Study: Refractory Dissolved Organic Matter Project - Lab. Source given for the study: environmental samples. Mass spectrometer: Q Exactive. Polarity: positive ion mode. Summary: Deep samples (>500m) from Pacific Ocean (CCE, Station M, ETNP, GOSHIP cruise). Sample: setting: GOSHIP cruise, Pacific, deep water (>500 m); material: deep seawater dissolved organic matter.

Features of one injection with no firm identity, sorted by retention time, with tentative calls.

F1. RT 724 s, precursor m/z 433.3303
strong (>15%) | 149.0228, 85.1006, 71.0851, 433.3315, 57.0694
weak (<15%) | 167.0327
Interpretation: C27H45O4+; most likely C27H44O4 as [M+H]+. No structure assigned. Class: Benzene and substituted derivatives. Estimated probability 0.91.
Annotated peaks: 57.0694 C4H9+; 71.0851 C5H11+; 85.1006 C6H13+; 149.0228 C8H5O3+; 167.0327 C8H7O4+; 433.3315 precursor
Structure candidates for C27H44O4 [M+H]+, most likely first: CC(C)CCCCCCCOC(=O)c1ccccc1C(=O)OCCCCCCC(C)C, p=0.14; 2-O-decyl 1-O-nonyl benzene-1,2-dicarboxylate, CCCCCCCCCCOC(=O)c1ccccc1C(=O)OCCCCCCCCC, p=0.09; other, p=0.77

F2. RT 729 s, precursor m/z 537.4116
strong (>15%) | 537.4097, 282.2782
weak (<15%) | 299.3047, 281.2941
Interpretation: Unassigned.

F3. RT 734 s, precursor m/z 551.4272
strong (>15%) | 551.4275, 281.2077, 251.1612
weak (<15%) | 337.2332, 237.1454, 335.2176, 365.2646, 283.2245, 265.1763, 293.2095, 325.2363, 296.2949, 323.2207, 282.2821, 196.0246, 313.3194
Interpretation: Candidate ion formulas, none certain: C31H60NaO6+ (68% of fragment height).

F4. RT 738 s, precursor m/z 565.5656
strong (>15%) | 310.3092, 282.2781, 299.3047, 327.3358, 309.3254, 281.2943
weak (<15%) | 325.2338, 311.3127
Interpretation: [M+H]+ of C36H72N2O2; probably N-[2-(hexadecanoylamino)ethyl]octadecanamide, CCCCCCCCCCCCCCCCCC(=O)NCCNC(=O)CCCCCCCCCCCCCCC or a near isomer. Class: Fatty Acyls. Estimated probability 0.73.
Annotated peaks: 281.2943 C18H37N2+; 282.2781 C18H36NO+; 299.3047 C18H39N2O+; 309.3254 C20H41N2+; 310.3092 C20H40NO+; 327.3358 C20H43N2O+
Structure candidates for C36H72N2O2 [M+H]+, most likely first: N-[2-(hexadecanoylamino)ethyl]octadecanamide, CCCCCCCCCCCCCCCCCC(=O)NCCNC(=O)CCCCCCCCCCCCCCC, p=0.73; other, p=0.27

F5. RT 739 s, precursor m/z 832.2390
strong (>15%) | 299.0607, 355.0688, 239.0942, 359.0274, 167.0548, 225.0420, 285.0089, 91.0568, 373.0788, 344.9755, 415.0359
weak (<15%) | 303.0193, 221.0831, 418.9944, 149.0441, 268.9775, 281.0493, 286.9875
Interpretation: Reads as siloxane background ion. Estimated probability 0.95.

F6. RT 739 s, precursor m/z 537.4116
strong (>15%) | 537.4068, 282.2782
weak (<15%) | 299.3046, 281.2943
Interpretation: Unassigned.

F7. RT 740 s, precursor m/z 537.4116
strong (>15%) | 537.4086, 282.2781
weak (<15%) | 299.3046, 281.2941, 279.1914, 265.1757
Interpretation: Unknown.

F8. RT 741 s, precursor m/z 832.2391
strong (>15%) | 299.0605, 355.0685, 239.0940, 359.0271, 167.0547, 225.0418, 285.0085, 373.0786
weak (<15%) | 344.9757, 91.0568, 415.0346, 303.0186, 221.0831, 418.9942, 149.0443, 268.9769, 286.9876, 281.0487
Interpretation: Reads as siloxane background ion. Estimated probability 0.95.

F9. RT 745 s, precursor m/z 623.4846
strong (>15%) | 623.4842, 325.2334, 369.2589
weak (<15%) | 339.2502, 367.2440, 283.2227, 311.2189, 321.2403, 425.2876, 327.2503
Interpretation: Candidate ion formulas, none certain: C35H68NaO7+ (79% of fragment height).

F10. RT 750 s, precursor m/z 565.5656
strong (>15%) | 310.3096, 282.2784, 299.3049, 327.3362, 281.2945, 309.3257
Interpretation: [M+H]+ of C36H72N2O2; probably N-[2-(hexadecanoylamino)ethyl]octadecanamide, CCCCCCCCCCCCCCCCCC(=O)NCCNC(=O)CCCCCCCCCCCCCCC or a near isomer. Class: Fatty Acyls. Estimated probability 0.73.
Annotated peaks: 281.2945 C18H37N2+; 282.2784 C18H36NO+; 299.3049 C18H39N2O+; 309.3257 C20H41N2+; 310.3096 C20H40NO+; 327.3362 C20H43N2O+
Structure candidates for C36H72N2O2 [M+H]+, most likely first: N-[2-(hexadecanoylamino)ethyl]octadecanamide, CCCCCCCCCCCCCCCCCC(=O)NCCNC(=O)CCCCCCCCCCCCCCC, p=0.73; other, p=0.27

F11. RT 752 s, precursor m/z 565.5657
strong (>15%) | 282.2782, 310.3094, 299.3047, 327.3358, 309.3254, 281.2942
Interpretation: [M+H]+ of C36H72N2O2; probably N-[2-(hexadecanoylamino)ethyl]octadecanamide, CCCCCCCCCCCCCCCCCC(=O)NCCNC(=O)CCCCCCCCCCCCCCC or a near isomer. Class: Fatty Acyls. Estimated probability 0.73.
Annotated peaks: 281.2942 C18H37N2+; 282.2782 C18H36NO+; 299.3047 C18H39N2O+; 309.3254 C20H41N2+; 310.3094 C20H40NO+; 327.3358 C20H43N2O+
Structure candidates for C36H72N2O2 [M+H]+, most likely first: N-[2-(hexadecanoylamino)ethyl]octadecanamide, CCCCCCCCCCCCCCCCCC(=O)NCCNC(=O)CCCCCCCCCCCCCCC, p=0.73; other, p=0.27

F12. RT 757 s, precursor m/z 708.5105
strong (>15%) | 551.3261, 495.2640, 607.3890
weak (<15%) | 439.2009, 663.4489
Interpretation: Candidate ion formulas, none certain: C44H71NO4P+ (71% of fragment height).

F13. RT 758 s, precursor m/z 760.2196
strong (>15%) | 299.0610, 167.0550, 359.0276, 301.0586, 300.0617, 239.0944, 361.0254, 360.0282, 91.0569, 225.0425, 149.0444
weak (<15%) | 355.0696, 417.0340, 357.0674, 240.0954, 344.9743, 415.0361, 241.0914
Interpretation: Reads as siloxane background ion. Estimated probability 0.95.

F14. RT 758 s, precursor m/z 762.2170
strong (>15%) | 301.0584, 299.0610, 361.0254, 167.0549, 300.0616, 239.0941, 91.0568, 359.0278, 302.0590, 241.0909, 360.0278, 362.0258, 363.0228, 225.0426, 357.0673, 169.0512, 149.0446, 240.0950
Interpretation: Unknown.

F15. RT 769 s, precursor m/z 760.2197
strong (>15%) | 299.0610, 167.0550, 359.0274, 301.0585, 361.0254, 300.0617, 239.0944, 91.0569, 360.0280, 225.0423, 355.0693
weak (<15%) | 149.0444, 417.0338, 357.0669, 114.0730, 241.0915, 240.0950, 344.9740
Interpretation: Reads as siloxane background ion. Estimated probability 0.95.

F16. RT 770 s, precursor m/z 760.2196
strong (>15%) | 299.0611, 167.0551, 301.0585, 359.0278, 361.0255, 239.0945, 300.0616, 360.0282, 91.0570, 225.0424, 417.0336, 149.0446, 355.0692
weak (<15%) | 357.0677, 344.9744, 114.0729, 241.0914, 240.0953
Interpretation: Reads as siloxane background ion. Estimated probability 0.95.

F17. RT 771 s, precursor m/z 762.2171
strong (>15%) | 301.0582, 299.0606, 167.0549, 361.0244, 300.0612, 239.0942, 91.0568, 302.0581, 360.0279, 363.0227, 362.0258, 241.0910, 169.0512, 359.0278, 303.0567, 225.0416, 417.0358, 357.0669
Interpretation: Unassigned.

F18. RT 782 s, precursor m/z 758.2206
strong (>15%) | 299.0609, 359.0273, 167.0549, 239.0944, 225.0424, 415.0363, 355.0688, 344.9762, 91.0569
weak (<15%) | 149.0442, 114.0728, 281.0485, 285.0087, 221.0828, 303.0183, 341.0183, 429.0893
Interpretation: Reads as siloxane background ion. Estimated probability 0.95.

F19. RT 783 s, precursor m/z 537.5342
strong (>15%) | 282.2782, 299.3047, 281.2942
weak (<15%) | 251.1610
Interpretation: [M+H]+ of C34H68N2O2; probably N-[2-(hexadecanoylamino)ethyl]hexadecanamide, CCCCCCCCCCCCCCCC(=O)NCCNC(=O)CCCCCCCCCCCCCCC or a near isomer. Class: Fatty Acyls. Estimated probability 0.72.
Annotated peaks: 281.2942 C18H37N2+; 282.2782 C18H36NO+; 299.3047 C18H39N2O+
Structure candidates for C34H68N2O2 [M+H]+, most likely first: N-[2-(hexadecanoylamino)ethyl]hexadecanamide, CCCCCCCCCCCCCCCC(=O)NCCNC(=O)CCCCCCCCCCCCCCC, p=0.72; 2-hexyl-N-[2-(2-hexyldecanoylamino)ethyl]decanamide, CCCCCCCCC(CCCCCC)C(=O)NCCNC(=O)C(CCCCCC)CCCCCCCC, p=0.04; other, p=0.24

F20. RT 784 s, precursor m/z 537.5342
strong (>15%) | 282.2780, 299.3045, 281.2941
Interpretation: [M+H]+ of C34H68N2O2; probably N-[2-(hexadecanoylamino)ethyl]hexadecanamide, CCCCCCCCCCCCCCCC(=O)NCCNC(=O)CCCCCCCCCCCCCCC or a near isomer. Estimated probability 0.73.
Annotated peaks: 281.2941 C18H37N2+; 282.2780 C18H36NO+; 299.3045 C18H39N2O+
Structure candidates for C34H68N2O2 [M+H]+, most likely first: N-[2-(hexadecanoylamino)ethyl]hexadecanamide, CCCCCCCCCCCCCCCC(=O)NCCNC(=O)CCCCCCCCCCCCCCC, p=0.73; 2-hexyl-N-[2-(2-hexyldecanoylamino)ethyl]decanamide, CCCCCCCCC(CCCCCC)C(=O)NCCNC(=O)C(CCCCCC)CCCCCCCC, p=0.04; other, p=0.23

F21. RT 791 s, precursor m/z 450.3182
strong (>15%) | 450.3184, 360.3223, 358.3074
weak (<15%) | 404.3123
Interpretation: Candidate ion formulas, none certain: C24H45NNaO5+ (69% of fragment height).

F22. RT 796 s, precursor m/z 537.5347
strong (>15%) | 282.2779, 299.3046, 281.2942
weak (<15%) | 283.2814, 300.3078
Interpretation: Tentatively N-[2-(hexadecanoylamino)ethyl]hexadecanamide, CCCCCCCCCCCCCCCC(=O)NCCNC(=O)CCCCCCCCCCCCCCC or a related isomer (C34H68N2O2, [M+H]+). Class: Fatty Acyls. Estimated probability 0.68.
Annotated peaks: 281.2942 C18H37N2+; 282.2779 C18H36NO+; 299.3046 C18H39N2O+
Structure candidates for C34H68N2O2 [M+H]+, most likely first: N-[2-(hexadecanoylamino)ethyl]hexadecanamide, CCCCCCCCCCCCCCCC(=O)NCCNC(=O)CCCCCCCCCCCCCCC, p=0.68; other, p=0.32

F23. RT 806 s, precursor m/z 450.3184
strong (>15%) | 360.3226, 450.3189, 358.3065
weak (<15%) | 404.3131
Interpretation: Candidate ion formulas, none certain: C24H45NNaO5+ (71% of fragment height).

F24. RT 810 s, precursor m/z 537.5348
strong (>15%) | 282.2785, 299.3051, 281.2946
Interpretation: [M+H]+ of C34H68N2O2; probably N-[2-(hexadecanoylamino)ethyl]hexadecanamide, CCCCCCCCCCCCCCCC(=O)NCCNC(=O)CCCCCCCCCCCCCCC or a near isomer. Class: Fatty Acyls. Estimated probability 0.73.
Annotated peaks: 281.2946 C18H37N2+; 282.2785 C18H36NO+; 299.3051 C18H39N2O+
Structure candidates for C34H68N2O2 [M+H]+, most likely first: N-[2-(hexadecanoylamino)ethyl]hexadecanamide, CCCCCCCCCCCCCCCC(=O)NCCNC(=O)CCCCCCCCCCCCCCC, p=0.73; 2-hexyl-N-[2-(2-hexyldecanoylamino)ethyl]decanamide, CCCCCCCCC(CCCCCC)C(=O)NCCNC(=O)C(CCCCCC)CCCCCCCC, p=0.04; other, p=0.23

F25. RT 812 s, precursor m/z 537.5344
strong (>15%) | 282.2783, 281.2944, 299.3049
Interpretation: [M+H]+ of C34H68N2O2; probably N-[2-(hexadecanoylamino)ethyl]hexadecanamide, CCCCCCCCCCCCCCCC(=O)NCCNC(=O)CCCCCCCCCCCCCCC or a near isomer. Class: Fatty Acyls. Estimated probability 0.73.
Annotated peaks: 281.2944 C18H37N2+; 282.2783 C18H36NO+; 299.3049 C18H39N2O+
Structure candidates for C34H68N2O2 [M+H]+, most likely first: N-[2-(hexadecanoylamino)ethyl]hexadecanamide, CCCCCCCCCCCCCCCC(=O)NCCNC(=O)CCCCCCCCCCCCCCC, p=0.73; 2-hexyl-N-[2-(2-hexyldecanoylamino)ethyl]decanamide, CCCCCCCCC(CCCCCC)C(=O)NCCNC(=O)C(CCCCCC)CCCCCCCC, p=0.04; other, p=0.23
